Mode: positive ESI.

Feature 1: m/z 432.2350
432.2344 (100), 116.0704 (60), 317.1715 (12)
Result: Ranked ion formulas (unconfirmed): C22H35NNaO6+ 0.24. Eluted at 549 s.

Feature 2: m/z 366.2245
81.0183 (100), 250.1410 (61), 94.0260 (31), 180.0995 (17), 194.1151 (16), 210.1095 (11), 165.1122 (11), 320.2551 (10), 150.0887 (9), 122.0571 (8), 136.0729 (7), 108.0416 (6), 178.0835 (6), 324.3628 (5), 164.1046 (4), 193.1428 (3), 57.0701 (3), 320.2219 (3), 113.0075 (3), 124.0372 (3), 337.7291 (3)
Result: Ranked ion formulas (unconfirmed): C18H33NNaO5+ 0.09. Eluted at 603 s.

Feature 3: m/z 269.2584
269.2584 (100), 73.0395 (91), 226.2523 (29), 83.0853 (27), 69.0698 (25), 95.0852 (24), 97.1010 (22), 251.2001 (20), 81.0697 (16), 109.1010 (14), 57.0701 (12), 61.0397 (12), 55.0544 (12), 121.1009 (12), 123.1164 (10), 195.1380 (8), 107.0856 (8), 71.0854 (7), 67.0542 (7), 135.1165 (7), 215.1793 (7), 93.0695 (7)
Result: Neutral losses: HNCO to 226.2523. Assigned ions: 226.2523 C15H32N+, 83.0853 C6H11+, 73.0395 C2H5N2O+, 69.0698 C5H9+. Ion formula probably C16H33N2O+. Eluted at 592 s.

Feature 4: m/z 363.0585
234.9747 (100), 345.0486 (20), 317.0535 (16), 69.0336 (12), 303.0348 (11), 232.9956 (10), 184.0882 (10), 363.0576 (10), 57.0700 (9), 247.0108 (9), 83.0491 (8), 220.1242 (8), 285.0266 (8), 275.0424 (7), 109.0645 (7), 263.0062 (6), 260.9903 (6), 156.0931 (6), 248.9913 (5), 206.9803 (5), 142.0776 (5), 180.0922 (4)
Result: Neutral losses: H2O to 345.0486, CH2O2 to 317.0535. Peaks explained: 345.0486 C18H18BrO2+, 317.0535 C17H18BrO+, 234.9747 C11H8BrO+. C18H20BrO3+; most likely C18H19BrO3 as [M+H]+. No structure assigned. Eluted at 559 s.

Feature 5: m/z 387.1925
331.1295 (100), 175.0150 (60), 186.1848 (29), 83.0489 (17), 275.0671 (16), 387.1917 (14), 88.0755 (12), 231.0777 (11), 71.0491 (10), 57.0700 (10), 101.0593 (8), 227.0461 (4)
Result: Neutral losses: C4H8 to 331.1295. Peaks explained: 331.1295 C17H19N2O5+, 101.0593 C5H9O2+, 88.0755 C4H10NO+, 83.0489 C5H7O+, 71.0491 C4H7O+, 57.0700 C4H9+. Ion formula probably C21H27N2O5+. Eluted at 570 s.

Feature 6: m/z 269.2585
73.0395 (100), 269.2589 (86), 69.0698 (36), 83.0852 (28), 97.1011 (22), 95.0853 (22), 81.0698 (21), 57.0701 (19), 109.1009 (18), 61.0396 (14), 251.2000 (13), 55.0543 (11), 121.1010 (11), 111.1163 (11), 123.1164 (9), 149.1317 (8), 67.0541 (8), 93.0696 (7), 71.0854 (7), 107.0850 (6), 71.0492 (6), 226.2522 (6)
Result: C16H33N2O+; most likely C16H32N2O as [M+H]+. No structure assigned. Eluted at 567 s.

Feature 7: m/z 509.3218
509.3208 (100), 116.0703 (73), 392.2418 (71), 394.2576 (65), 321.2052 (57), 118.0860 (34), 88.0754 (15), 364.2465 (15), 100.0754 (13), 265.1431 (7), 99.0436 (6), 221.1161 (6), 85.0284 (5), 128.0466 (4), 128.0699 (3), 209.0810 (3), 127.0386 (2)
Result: Ranked ion formulas (unconfirmed): C27H45N2O7+ 0.55. Under C27H45N2O7+: fragment formulas: 394.2576 C22H36NO5+, 392.2418 C22H34NO5+, 116.0703 C5H10NO2+. Eluted at 561 s.

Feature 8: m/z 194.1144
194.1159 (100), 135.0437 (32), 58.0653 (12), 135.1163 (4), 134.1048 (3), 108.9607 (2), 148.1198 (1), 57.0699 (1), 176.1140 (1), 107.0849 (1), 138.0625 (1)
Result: Ion formula C9H17NNaO2+; adduct and structure open. This ion alone may not settle the call. Eluted at 579 s.

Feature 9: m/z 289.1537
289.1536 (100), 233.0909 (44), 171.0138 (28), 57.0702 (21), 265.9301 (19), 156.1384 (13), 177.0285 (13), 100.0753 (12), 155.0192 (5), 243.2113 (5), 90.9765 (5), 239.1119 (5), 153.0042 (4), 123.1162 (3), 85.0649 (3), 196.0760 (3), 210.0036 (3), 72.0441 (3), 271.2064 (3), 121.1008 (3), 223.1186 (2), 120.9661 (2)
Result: Neutral losses: C4H8 to 233.0909. Fragment formulas: 233.0909 C8H19NaO4P+, 177.0285 C4H11NaO4P+, 123.1162 C9H15+, 57.0702 C4H9+. C12H27NaO4P+; most likely C12H27O4P as [M+Na]+. No structure assigned. Eluted at 620 s.

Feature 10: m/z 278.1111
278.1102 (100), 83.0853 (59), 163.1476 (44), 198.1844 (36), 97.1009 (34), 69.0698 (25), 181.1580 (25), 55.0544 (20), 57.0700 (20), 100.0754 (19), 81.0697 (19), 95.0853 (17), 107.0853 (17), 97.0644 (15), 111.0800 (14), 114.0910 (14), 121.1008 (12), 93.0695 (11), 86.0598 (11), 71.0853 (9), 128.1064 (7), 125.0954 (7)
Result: Fragment formulas: 198.1844 C12H24NO+, 97.1009 C7H13+, 83.0853 C6H11+, 69.0698 C5H9+. Ion formula probably C12H25BrNO+. Eluted at 605 s.
Ranked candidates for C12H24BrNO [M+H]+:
- 12-bromododecanamide, NC(=O)CCCCCCCCCCCBr, p=0.37
- none of these, p=0.63

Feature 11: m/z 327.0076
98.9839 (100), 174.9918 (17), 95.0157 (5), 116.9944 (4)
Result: Ion formula probably C9H19Cl3O4P+. Class: Organic phosphoric acids and derivatives. Eluted at 566 s.
Ranked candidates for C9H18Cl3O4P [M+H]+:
- Tris(1-chloro-2-propyl)phosphate, CC(CCl)OP(=O)(OC(C)CCl)OC(C)CCl, p=0.30
- Tris(2-chloropropyl) phosphate, CC(Cl)COP(=O)(OCC(C)Cl)OCC(C)Cl, p=0.04
- none of these, p=0.66

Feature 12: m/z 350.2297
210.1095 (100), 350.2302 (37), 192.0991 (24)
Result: C18H33NNaO4+; most likely C18H33NO4 as [M+Na]+. No structure assigned. Eluted at 609 s.

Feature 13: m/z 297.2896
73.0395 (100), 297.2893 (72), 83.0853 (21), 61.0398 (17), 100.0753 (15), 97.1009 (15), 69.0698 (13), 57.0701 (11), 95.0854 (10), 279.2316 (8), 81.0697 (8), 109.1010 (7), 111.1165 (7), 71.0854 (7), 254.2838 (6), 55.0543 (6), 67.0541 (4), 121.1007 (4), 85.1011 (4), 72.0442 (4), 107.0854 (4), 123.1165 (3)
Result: Main product ions: 100.0753 C5H10NO+, 97.1009 C7H13+, 83.0853 C6H11+, 73.0395 C2H5N2O+. [M+H]+ of C18H36N2O; a weak lead is [(Z)-heptadec-8-enyl]urea, CCCCCCCCC=CCCCCCCCNC(N)=O or something close to it. Eluted at 614 s.
Ranked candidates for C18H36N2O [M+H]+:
- [(Z)-heptadec-8-enyl]urea, CCCCCCCCC=CCCCCCCCNC(N)=O, p=0.67
- none of these, p=0.33

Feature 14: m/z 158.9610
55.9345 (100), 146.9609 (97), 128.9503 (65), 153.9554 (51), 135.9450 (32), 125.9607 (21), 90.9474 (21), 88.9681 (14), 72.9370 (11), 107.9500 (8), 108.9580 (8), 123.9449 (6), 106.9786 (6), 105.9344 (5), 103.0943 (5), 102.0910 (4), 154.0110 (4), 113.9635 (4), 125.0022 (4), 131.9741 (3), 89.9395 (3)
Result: Reads as inorganic or metal-containing ion. Eluted at 545 s.

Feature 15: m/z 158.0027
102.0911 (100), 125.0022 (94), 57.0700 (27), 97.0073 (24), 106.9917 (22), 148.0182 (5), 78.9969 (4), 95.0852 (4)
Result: Unassigned. Eluted at 562 s.

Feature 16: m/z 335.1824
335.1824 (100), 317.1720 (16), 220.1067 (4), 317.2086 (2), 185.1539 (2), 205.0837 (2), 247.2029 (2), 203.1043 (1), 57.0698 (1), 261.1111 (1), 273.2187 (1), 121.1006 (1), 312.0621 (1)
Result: Neutral losses: H2O to 317.1720. Peaks explained: 317.1720 C17H26NaO4+, 185.1539 C11H21O2+. Ion formula probably C17H28NaO5+. Eluted at 581 s.

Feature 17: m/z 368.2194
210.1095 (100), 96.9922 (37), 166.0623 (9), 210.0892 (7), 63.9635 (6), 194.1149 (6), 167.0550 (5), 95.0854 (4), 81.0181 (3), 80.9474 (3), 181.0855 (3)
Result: Ranked ion formulas (unconfirmed): C16H35NO6P+ 0.16. Eluted at 614 s.

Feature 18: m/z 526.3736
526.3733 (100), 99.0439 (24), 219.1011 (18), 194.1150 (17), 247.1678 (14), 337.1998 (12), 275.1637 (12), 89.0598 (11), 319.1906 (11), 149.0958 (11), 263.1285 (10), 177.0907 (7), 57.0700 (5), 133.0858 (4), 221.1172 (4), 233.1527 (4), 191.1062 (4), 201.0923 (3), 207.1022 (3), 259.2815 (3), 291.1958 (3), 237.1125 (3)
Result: Unknown. Eluted at 587 s.

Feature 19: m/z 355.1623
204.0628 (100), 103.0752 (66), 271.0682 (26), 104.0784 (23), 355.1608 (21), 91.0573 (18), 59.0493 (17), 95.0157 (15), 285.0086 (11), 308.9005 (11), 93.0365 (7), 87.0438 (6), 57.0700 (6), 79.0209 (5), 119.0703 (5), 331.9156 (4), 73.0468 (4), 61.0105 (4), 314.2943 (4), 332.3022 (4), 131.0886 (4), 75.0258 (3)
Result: Fragments: 271.0682 C12H12N2NaO4+, 204.0628 C9H11NNaO3+, 103.0752 C5H11O2+, 87.0438 C4H7O2+, 59.0493 C3H7O+, 57.0700 C4H9+. Tentatively Isoxaben, CCC(C)(CC)c1cc(NC(=O)c2c(OC)cccc2OC)on1 (C18H24N2O4, [M+Na]+). Eluted at 595 s.
Ranked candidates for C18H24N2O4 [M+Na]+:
- Isoxaben, CCC(C)(CC)c1cc(NC(=O)c2c(OC)cccc2OC)on1, p=0.61
- none of these, p=0.39

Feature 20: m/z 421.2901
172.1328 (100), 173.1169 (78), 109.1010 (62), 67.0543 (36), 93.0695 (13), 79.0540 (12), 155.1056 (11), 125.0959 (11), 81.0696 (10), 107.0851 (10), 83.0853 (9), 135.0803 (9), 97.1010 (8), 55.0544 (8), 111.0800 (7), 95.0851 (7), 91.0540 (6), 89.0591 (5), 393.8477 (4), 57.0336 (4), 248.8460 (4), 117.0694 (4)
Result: Ranked ion formulas (unconfirmed): C20H41N2O7+ 0.52. Under C20H41N2O7+: peaks explained: 173.1169 C9H17O3+, 172.1328 C9H18NO2+, 109.1010 C8H13+. Eluted at 621 s.

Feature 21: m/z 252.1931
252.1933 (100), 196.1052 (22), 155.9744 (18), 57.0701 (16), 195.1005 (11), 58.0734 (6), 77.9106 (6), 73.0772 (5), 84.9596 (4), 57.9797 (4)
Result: Ion formula C13H27NNaO2+; adduct and structure open. This ion alone may not settle the call. Eluted at 586 s.

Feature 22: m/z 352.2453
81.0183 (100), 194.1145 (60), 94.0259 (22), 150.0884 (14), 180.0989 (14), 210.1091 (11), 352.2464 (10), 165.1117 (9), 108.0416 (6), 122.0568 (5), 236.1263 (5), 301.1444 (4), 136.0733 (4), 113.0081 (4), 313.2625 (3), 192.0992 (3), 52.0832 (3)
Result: Main product ions: 210.1091 C9H17NNaO3+, 194.1145 C9H17NNaO2+, 180.0989 C8H15NNaO2+, 150.0884 C7H13NNaO+, 94.0259 C3H5NNaO+, 81.0183 CH5O4+. C18H35NNaO4+; most likely C18H35NO4 as [M+Na]+. No structure assigned. Eluted at 557 s.
Ranked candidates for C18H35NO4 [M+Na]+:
- CCCCCCCCC1OOC(CCCCCCCC(N)=O)O1 (in silico), p=0.19
- none of these, p=0.81

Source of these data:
Run type: blank
Method: laboratory 16
Dataset: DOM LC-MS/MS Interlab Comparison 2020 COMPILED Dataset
